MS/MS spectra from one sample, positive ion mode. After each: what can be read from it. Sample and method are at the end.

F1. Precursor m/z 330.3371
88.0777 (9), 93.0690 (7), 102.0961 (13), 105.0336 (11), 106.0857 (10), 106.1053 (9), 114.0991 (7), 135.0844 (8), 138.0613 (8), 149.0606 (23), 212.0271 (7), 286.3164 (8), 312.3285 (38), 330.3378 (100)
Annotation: Best ion formula, uncertain: C20H44NO2+. RT 359 s.

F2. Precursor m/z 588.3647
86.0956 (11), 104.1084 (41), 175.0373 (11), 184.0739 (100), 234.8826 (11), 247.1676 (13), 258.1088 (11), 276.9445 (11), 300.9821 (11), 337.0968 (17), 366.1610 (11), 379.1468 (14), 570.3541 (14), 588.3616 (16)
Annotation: C30H55NO8P+; most likely C30H54NO8P as [M+H]+. No structure assigned. RT 310 s.

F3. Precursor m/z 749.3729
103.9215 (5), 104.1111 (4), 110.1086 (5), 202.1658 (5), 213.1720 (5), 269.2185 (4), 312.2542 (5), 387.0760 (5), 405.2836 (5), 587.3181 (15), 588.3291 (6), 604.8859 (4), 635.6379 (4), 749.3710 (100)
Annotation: Precursor loses C6H10O5 to 587.3181. RT 357 s.

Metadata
Study organism: Porites
MS platform: maXis
Method: maXis QTOF
Study: Coral Interface Metabolomics
Tags: Coral
